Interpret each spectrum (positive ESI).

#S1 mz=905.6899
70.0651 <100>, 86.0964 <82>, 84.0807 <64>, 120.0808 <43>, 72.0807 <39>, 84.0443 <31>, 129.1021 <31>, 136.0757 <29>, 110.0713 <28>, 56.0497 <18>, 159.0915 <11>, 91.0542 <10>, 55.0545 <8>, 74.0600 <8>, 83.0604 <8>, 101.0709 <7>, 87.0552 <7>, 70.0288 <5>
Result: Low-mass fragments fit 136.0757 C8H10NO+, 110.0713 C5H8N3+, 86.0964 C5H12N+, 84.0807 C5H10N+, 84.0443 C4H6NO+, 72.0807 C4H10N+, 70.0651 C4H8N+, 56.0497 C3H6N+. RT 331 s.

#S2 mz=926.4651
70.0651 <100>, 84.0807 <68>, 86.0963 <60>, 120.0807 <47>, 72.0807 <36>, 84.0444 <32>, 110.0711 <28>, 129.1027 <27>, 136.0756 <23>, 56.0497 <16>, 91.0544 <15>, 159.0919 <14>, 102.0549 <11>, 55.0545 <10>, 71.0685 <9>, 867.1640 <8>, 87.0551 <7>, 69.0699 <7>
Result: Low-mass fragments fit 136.0756 C8H10NO+, 110.0711 C5H8N3+, 86.0963 C5H12N+, 84.0807 C5H10N+, 84.0444 C4H6NO+, 72.0807 C4H10N+, 70.0651 C4H8N+, 56.0497 C3H6N+. RT 361 s.

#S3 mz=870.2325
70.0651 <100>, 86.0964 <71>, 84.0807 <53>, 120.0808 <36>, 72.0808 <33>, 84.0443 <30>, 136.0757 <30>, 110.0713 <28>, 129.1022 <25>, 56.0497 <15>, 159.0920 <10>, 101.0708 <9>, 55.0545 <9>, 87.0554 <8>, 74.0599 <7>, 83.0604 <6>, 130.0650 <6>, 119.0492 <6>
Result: Low-mass fragments fit 136.0757 C8H10NO+, 110.0713 C5H8N3+, 86.0964 C5H12N+, 84.0807 C5H10N+, 84.0443 C4H6NO+, 72.0808 C4H10N+, 70.0651 C4H8N+, 56.0497 C3H6N+. RT 328 s.

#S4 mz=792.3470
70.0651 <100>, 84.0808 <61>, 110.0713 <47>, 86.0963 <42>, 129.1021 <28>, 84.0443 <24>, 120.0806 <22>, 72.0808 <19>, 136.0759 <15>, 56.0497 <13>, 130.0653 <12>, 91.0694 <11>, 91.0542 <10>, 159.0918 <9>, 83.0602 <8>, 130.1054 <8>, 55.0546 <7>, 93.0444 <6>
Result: Low-mass fragments fit 136.0759 C8H10NO+, 110.0713 C5H8N3+, 86.0963 C5H12N+, 84.0808 C5H10N+, 84.0443 C4H6NO+, 72.0808 C4H10N+, 70.0651 C4H8N+, 56.0497 C3H6N+. RT 353 s.

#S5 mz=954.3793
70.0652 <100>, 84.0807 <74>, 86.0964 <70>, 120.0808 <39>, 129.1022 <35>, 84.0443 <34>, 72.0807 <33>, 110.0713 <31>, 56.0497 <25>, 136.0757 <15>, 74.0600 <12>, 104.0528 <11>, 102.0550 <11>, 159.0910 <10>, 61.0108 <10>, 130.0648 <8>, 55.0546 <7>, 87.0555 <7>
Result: Low-mass fragments fit 136.0757 C8H10NO+, 110.0713 C5H8N3+, 86.0964 C5H12N+, 84.0807 C5H10N+, 84.0443 C4H6NO+, 72.0807 C4H10N+, 70.0652 C4H8N+, 56.0497 C3H6N+. RT 334 s.

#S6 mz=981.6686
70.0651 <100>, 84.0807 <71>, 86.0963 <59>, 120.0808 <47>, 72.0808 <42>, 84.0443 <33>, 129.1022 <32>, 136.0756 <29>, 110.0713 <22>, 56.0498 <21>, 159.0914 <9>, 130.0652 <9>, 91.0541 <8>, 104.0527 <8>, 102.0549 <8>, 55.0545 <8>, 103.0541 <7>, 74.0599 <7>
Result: Low-mass fragments fit 136.0756 C8H10NO+, 110.0713 C5H8N3+, 86.0963 C5H12N+, 84.0807 C5H10N+, 84.0443 C4H6NO+, 72.0808 C4H10N+, 70.0651 C4H8N+, 56.0498 C3H6N+. RT 338 s.

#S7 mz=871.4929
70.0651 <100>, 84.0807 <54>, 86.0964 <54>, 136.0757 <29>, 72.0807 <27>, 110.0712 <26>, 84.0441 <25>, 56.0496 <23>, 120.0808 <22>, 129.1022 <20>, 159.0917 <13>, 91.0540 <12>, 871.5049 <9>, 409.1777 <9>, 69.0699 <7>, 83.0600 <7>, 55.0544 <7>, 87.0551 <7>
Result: Low-mass fragments fit 136.0757 C8H10NO+, 110.0712 C5H8N3+, 86.0964 C5H12N+, 84.0807 C5H10N+, 84.0441 C4H6NO+, 72.0807 C4H10N+, 70.0651 C4H8N+, 56.0496 C3H6N+. RT 370 s.

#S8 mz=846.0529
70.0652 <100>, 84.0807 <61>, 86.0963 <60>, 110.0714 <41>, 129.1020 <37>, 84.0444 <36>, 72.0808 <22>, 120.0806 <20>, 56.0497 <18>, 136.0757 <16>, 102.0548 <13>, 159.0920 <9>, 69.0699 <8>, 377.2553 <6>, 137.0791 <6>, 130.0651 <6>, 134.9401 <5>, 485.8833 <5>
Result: Low-mass fragments fit 136.0757 C8H10NO+, 110.0714 C5H8N3+, 86.0963 C5H12N+, 84.0807 C5H10N+, 84.0444 C4H6NO+, 72.0808 C4H10N+, 70.0652 C4H8N+, 56.0497 C3H6N+. RT 360 s.

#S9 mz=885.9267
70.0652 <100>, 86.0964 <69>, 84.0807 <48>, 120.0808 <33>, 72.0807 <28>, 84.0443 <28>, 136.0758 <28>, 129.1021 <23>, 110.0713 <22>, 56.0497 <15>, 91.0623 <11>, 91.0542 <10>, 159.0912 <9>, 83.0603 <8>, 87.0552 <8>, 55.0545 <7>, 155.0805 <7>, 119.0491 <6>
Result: Low-mass fragments fit 136.0758 C8H10NO+, 110.0713 C5H8N3+, 86.0964 C5H12N+, 84.0807 C5H10N+, 84.0443 C4H6NO+, 72.0807 C4H10N+, 70.0652 C4H8N+, 56.0497 C3H6N+. RT 329 s.

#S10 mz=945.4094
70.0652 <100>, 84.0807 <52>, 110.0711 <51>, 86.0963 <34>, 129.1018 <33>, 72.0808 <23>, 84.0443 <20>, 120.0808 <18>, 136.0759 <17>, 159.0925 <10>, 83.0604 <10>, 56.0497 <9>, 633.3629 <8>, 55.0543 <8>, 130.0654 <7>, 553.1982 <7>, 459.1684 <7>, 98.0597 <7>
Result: Low-mass fragments fit 136.0759 C8H10NO+, 110.0711 C5H8N3+, 86.0963 C5H12N+, 84.0807 C5H10N+, 84.0443 C4H6NO+, 83.0604 C4H7N2+, 72.0808 C4H10N+, 70.0652 C4H8N+. RT 432 s.

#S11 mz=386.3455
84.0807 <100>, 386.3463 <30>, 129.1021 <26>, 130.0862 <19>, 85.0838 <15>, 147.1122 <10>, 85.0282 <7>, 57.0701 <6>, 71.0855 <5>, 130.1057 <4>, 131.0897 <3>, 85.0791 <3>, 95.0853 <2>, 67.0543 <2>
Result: [M+H]+ of C22H44N2O3; probably Lys-C16:0, CCCCCCCCCCCCCCCC(=O)NC(CCCCN)C(=O)O or a near isomer. Likely class: Carboxylic acids and derivatives. What was isolated is the M+1 isotope of that ion. RT 410 s.

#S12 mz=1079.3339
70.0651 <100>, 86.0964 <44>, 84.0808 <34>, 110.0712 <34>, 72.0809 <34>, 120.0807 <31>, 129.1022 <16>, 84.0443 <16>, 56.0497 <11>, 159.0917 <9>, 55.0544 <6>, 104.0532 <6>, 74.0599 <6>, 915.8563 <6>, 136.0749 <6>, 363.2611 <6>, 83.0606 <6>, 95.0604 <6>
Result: Low-mass fragments fit 159.0917 C10H11N2+, 110.0712 C5H8N3+, 86.0964 C5H12N+, 84.0808 C5H10N+, 84.0443 C4H6NO+, 72.0809 C4H10N+, 70.0651 C4H8N+, 56.0497 C3H6N+. RT 339 s.

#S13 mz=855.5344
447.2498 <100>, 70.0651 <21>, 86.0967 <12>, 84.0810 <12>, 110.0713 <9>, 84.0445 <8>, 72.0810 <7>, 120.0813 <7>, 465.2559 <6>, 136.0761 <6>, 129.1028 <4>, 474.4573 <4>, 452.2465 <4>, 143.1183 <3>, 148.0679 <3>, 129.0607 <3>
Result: Low-mass fragments fit 136.0761 C8H10NO+, 110.0713 C5H8N3+, 86.0967 C5H12N+, 84.0810 C5H10N+, 84.0445 C4H6NO+, 72.0810 C4H10N+, 70.0651 C4H8N+. RT 370 s.

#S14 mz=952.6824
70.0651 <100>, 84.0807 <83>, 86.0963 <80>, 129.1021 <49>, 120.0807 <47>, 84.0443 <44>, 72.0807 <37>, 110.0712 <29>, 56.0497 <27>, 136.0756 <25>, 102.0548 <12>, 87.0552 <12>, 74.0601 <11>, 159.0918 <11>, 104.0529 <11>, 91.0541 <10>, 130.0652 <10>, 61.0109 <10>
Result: Low-mass fragments fit 136.0756 C8H10NO+, 110.0712 C5H8N3+, 86.0963 C5H12N+, 84.0807 C5H10N+, 84.0443 C4H6NO+, 72.0807 C4H10N+, 70.0651 C4H8N+, 56.0497 C3H6N+. RT 331 s.

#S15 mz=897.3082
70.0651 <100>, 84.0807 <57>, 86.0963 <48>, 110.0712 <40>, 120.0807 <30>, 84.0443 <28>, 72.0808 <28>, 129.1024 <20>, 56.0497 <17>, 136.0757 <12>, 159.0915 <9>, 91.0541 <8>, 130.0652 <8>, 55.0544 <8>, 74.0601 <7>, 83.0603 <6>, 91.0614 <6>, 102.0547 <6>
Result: Low-mass fragments fit 136.0757 C8H10NO+, 110.0712 C5H8N3+, 86.0963 C5H12N+, 84.0807 C5H10N+, 84.0443 C4H6NO+, 72.0808 C4H10N+, 70.0651 C4H8N+, 56.0497 C3H6N+. RT 331 s.

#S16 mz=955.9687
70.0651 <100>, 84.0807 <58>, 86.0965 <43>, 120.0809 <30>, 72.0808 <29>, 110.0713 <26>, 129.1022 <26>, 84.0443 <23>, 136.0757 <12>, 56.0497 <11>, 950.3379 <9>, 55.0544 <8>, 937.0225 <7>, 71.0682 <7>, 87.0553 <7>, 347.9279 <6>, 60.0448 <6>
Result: Low-mass fragments fit 136.0757 C8H10NO+, 110.0713 C5H8N3+, 86.0965 C5H12N+, 84.0807 C5H10N+, 84.0443 C4H6NO+, 72.0808 C4H10N+, 70.0651 C4H8N+, 56.0497 C3H6N+. RT 374 s.

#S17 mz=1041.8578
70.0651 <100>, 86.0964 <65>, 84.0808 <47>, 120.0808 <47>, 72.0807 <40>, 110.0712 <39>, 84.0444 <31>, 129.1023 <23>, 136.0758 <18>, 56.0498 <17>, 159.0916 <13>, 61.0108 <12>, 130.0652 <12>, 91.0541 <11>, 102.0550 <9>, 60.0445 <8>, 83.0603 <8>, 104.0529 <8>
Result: Low-mass fragments fit 136.0758 C8H10NO+, 110.0712 C5H8N3+, 86.0964 C5H12N+, 84.0808 C5H10N+, 84.0444 C4H6NO+, 72.0807 C4H10N+, 70.0651 C4H8N+, 56.0498 C3H6N+. RT 333 s.

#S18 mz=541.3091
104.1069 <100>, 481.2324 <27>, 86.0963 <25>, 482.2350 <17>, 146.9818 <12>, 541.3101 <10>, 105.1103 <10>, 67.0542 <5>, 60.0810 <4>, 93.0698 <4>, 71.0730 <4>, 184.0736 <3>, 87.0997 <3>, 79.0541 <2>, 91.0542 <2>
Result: Mass differences fit C3H9N to 482.2350. A weak lead: LPC 18:3, C26H48NO7P, [M+Na]+. What was isolated is the M+1 isotope of that ion. RT 425 s.

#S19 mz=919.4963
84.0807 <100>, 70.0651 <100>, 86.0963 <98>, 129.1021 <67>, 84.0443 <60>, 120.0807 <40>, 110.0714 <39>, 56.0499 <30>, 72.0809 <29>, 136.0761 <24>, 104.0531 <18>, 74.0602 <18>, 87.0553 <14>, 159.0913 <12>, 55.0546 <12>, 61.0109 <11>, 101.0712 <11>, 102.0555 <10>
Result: Low-mass fragments fit 136.0761 C8H10NO+, 110.0714 C5H8N3+, 86.0963 C5H12N+, 84.0807 C5H10N+, 84.0443 C4H6NO+, 72.0809 C4H10N+, 70.0651 C4H8N+, 56.0499 C3H6N+. RT 371 s.

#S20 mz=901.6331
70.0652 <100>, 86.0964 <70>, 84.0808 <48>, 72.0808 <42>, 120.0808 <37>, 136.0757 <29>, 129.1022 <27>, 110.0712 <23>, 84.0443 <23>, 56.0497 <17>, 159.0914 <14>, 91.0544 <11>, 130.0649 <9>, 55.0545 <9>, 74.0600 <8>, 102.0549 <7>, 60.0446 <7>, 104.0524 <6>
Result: Low-mass fragments fit 136.0757 C8H10NO+, 110.0712 C5H8N3+, 86.0964 C5H12N+, 84.0808 C5H10N+, 84.0443 C4H6NO+, 72.0808 C4H10N+, 70.0652 C4H8N+, 56.0497 C3H6N+. RT 339 s.

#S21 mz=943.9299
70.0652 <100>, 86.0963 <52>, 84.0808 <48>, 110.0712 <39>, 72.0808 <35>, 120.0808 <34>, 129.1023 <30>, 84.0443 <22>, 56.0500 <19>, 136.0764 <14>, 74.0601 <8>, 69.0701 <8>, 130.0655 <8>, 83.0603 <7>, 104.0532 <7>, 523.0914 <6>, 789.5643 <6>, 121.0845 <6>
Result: Low-mass fragments fit 110.0712 C5H8N3+, 86.0963 C5H12N+, 84.0808 C5H10N+, 84.0443 C4H6NO+, 74.0601 C3H8NO+, 72.0808 C4H10N+, 70.0652 C4H8N+, 56.0500 C3H6N+. RT 341 s.

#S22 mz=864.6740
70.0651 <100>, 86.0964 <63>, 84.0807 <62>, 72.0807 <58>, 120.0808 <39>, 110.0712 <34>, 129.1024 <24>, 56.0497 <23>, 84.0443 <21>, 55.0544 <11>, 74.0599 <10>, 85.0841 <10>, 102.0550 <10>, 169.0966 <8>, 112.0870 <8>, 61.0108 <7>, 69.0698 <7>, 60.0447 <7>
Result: Low-mass fragments fit 110.0712 C5H8N3+, 86.0964 C5H12N+, 84.0807 C5H10N+, 84.0443 C4H6NO+, 72.0807 C4H10N+, 70.0651 C4H8N+, 56.0497 C3H6N+, 55.0544 C4H7+. RT 347 s.

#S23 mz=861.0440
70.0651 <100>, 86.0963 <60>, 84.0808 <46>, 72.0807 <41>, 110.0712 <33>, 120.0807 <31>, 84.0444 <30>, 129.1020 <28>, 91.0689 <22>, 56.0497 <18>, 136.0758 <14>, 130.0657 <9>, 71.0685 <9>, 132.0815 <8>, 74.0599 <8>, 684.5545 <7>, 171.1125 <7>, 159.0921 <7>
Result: Low-mass fragments fit 136.0758 C8H10NO+, 110.0712 C5H8N3+, 86.0963 C5H12N+, 84.0808 C5H10N+, 84.0444 C4H6NO+, 72.0807 C4H10N+, 70.0651 C4H8N+, 56.0497 C3H6N+. RT 331 s.

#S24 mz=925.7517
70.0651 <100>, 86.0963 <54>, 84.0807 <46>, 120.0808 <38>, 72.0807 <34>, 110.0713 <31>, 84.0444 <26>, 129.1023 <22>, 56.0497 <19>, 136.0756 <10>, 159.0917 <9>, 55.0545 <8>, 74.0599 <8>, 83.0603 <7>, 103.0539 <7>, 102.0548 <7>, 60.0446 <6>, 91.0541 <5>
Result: Low-mass fragments fit 136.0756 C8H10NO+, 110.0713 C5H8N3+, 86.0963 C5H12N+, 84.0807 C5H10N+, 84.0444 C4H6NO+, 72.0807 C4H10N+, 70.0651 C4H8N+, 56.0497 C3H6N+. RT 337 s.

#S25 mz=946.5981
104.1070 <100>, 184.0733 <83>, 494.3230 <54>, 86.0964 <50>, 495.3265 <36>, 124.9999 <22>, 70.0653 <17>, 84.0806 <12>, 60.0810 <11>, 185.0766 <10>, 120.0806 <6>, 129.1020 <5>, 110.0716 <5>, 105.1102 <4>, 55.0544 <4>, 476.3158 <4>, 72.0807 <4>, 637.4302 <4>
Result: Low-mass fragments fit 104.1070 C5H14NO+, 86.0964 C5H12N+, 84.0806 C5H10N+, 70.0653 C4H8N+, 60.0810 C3H10N+. RT 429 s.

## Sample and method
Species: Mus musculus
Mass spectrometer: Q Exactive
Sample metadata: extract: 70% methanol; material: liver; genotype: Baat knockout
Project: BAAT knockout mouse metabolome
MassIVE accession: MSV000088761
